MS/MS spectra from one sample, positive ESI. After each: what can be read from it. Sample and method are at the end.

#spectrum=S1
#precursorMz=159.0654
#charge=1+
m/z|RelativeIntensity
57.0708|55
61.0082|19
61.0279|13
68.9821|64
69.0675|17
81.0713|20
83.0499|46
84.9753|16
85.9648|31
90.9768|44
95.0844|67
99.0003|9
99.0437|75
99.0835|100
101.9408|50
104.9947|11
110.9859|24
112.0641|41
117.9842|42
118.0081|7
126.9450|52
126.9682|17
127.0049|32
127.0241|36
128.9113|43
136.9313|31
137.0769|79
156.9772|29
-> C7H11O4+; most likely C7H10O4 as [M+H]+. No structure assigned. Much of the strong signal is not assigned to this ion. RT = 8.5 min

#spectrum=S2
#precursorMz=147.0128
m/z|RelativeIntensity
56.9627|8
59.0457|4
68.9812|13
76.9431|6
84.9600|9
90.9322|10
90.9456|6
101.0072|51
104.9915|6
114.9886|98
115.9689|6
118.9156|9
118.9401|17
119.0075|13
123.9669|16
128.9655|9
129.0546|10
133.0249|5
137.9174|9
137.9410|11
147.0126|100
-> Likely inorganic or metal-containing ion. Confidence 0.80. RT = 8.6 min

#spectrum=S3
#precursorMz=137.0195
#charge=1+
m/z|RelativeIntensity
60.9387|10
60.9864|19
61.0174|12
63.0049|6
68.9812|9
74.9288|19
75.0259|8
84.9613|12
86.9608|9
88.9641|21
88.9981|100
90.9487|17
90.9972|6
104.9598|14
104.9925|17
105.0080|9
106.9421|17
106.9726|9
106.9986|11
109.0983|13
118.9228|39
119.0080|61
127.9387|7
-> Likely inorganic or metal-containing ion. Confidence 0.80. RT = 8.7 min

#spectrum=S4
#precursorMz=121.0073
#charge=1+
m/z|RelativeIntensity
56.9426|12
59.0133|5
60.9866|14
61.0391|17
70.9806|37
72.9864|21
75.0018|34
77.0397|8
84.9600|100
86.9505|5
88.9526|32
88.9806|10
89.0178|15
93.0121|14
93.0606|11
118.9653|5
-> Likely inorganic or metal-containing ion. Confidence 0.80. RT = 8.4 min

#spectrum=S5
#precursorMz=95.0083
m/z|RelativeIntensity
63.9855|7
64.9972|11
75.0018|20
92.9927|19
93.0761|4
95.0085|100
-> Losses from the precursor: HF to 75.0018, CH2O to 64.9972. RT = 8.9 min

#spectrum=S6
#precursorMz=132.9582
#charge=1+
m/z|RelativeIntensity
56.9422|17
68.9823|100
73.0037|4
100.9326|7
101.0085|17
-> Likely inorganic or metal-containing ion. Confidence 0.80. RT = 8.3 min

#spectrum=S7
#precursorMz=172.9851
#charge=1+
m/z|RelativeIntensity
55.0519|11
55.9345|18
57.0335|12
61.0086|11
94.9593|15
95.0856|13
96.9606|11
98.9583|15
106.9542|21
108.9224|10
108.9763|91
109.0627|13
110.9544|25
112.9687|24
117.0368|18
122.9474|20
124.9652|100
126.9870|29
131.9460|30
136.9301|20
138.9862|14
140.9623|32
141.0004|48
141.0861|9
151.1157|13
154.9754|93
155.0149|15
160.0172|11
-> Likely inorganic or metal-containing ion. This scan alone may not settle the call. Confidence 0.72. RT = 8.4 min

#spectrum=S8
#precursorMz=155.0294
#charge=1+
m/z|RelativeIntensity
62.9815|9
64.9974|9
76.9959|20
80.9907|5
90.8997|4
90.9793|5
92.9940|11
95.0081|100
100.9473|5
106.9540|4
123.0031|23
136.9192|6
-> Losses from the precursor: CH4O to 123.0031, C2H4O2 to 95.0081. RT = 8.7 min

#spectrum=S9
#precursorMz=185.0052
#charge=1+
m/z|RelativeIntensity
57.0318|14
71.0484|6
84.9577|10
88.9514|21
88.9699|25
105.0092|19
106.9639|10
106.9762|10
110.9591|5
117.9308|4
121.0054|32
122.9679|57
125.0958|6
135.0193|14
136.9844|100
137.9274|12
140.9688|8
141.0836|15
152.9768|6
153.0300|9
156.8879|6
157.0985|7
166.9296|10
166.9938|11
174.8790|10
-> Likely inorganic or metal-containing ion. This scan alone may not settle the call. Confidence 0.72. RT = 8.6 min

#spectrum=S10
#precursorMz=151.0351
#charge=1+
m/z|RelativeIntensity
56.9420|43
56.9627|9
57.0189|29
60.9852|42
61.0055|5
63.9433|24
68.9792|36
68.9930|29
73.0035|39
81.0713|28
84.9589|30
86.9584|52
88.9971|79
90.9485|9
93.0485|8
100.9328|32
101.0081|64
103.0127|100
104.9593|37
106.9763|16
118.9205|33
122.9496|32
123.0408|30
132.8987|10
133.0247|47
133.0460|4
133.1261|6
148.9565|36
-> Losses from the precursor: H2O to 133.0247, CO to 123.0408. RT = 8.5 min

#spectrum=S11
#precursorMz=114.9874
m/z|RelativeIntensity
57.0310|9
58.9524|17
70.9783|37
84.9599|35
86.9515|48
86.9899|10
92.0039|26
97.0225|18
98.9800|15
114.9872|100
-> Likely inorganic or metal-containing ion. This scan alone may not settle the call. Confidence 0.68. RT = 8.5 min

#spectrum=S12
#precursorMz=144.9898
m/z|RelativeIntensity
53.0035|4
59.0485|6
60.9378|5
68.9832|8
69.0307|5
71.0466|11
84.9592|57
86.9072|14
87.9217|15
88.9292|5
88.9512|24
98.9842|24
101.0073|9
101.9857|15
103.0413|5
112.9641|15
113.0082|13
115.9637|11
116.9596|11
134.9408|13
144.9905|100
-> Losses from the precursor: CH4O to 112.9641, CH2O2 to 98.9842. RT = 8.7 min

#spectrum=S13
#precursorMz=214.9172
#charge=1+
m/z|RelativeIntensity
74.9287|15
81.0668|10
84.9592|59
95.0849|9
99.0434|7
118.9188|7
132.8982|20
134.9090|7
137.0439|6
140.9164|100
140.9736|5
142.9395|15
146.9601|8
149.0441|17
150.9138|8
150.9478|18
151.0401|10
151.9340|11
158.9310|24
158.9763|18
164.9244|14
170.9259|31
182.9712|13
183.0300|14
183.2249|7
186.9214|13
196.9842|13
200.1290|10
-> Likely inorganic or metal-containing ion. This scan alone may not settle the call. Confidence 0.74. RT = 8.8 min

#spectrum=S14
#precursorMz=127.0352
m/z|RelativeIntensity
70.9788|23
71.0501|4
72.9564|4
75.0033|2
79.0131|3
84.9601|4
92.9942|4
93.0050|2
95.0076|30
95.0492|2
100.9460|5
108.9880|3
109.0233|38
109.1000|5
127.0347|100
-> Probably not a sample metabolite as such: magnesium adduct ion, MgC3H7N2O2+. This scan alone may not settle the call. Confidence 0.61. RT = 8.6 min

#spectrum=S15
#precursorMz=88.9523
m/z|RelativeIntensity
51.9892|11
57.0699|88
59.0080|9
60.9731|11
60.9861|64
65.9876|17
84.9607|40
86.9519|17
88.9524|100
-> Likely inorganic or metal-containing ion. Confidence 0.80. RT = 8.3 min

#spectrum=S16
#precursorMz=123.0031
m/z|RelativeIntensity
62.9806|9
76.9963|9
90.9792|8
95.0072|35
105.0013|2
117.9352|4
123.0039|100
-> Likely inorganic or metal-containing ion. Confidence 0.80. RT = 8.7 min

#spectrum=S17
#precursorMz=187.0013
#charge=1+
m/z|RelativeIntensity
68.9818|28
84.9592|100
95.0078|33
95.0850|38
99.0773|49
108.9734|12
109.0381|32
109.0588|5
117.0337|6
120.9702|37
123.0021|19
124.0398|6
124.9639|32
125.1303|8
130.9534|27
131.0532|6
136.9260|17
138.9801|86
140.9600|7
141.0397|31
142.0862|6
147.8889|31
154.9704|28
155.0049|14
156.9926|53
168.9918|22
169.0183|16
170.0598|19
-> Best ion formula, uncertain: C3H8O7P+. Much of the strong signal is not assigned to this ion. RT = 8.9 min

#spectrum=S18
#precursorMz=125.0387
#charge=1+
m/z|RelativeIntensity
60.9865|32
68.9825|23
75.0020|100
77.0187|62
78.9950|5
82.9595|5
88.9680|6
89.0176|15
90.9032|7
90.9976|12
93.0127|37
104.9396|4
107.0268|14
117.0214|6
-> Probably not a sample metabolite as such: aluminium adduct ion, AlC2H10O4+. Confidence 0.68. RT = 8.3 min

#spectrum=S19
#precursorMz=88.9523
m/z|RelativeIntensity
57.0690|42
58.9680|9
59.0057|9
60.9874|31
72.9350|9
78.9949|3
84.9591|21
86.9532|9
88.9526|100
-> Likely inorganic or metal-containing ion. Confidence 0.80. RT = 8.8 min

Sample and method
Instrument: 6545 Q-TOF LC/MS
Run type: blank
Study: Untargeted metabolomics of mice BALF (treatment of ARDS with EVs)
